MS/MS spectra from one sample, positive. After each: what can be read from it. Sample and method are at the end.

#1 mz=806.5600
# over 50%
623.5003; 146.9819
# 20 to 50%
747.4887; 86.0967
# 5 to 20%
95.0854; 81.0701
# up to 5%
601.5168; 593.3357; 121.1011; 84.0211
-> Likely the lipid PC 36:4 (C44H80NO8P, [M+Na]+). The selected precursor is its M+2 isotope peak. Estimated probability 0.71. Retention time: 7.4 min.

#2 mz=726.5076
# over 50%
597.4885
# 20 to 50%
95.0854 [C7H11+]; 81.0701 [C6H9+]
# 5 to 20%
169.0264 [C4H10O5P+]; 135.1169 [C10H15+]; 121.1010 [C9H13+]; 109.1010 [C8H13+]; 107.0854 [C8H11+]; 93.0700 [C7H9+]; 79.0545 [C6H7+]
-> Tentatively CCC=CCC=CCC=CCCCCCCCC(=O)OC(COC(=O)CCCCCCCC=CCC=CCCCCC)COP(=O)(O)OC or a related isomer (C40H69O8P, [M+NH4]+). Estimated probability 0.65. Retention time: 7.4 min.
Candidates for C40H69O8P [M+NH4]+, with the chance of each: CCC=CCC=CCC=CCCCCCCCC(=O)OC(COC(=O)CCCCCCCC=CCC=CCCCCC)COP(=O)(O)OC 0.65; CCC=CCC=CCC=CCCCCCCCCCC(=O)OC(COC(=O)CCCCCCCC=CCC=CCCC)COP(=O)(O)OC 0.04; other 0.31

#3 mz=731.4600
# over 50%
731.4601 [precursor]; 619.4693
# 20 to 50%
134.9817 [CH5NaO4P+]
# 5 to 20%
602.5240; 475.2197 [C24H37NaO6P+]; 453.2384; 301.2109; 156.9636; 95.0854 [C7H11+]; 81.0701 [C6H9+]
-> Best ion formula, uncertain: C40H69NaO8P+. This scan alone may not settle the call. Estimated probability 0.66. Retention time: 7.3 min.
Candidates for C40H69O8P [M+Na]+, with the chance of each: CCC=CCC=CCC=CCCCCCCCC(=O)OC(COC(=O)CCCCCCCC=CCC=CCCCCC)COP(=O)(O)OC 0.30; CCC=CCC=CCC=CCCCCCCCCCC(=O)OC(COC(=O)CCCCCCCC=CCC=CCCC)COP(=O)(O)OC 0.04; other 0.66

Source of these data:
Organism or sample type: Zea mays, Bacillus subtilis
Acquired on: Q-Exactive
Study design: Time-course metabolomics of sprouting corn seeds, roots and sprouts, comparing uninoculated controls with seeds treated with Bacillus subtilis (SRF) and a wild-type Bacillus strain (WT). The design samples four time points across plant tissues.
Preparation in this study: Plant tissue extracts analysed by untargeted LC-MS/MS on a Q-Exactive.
Time: time point T3
Material: seed
Data set: Corn Time Laps II
Tags: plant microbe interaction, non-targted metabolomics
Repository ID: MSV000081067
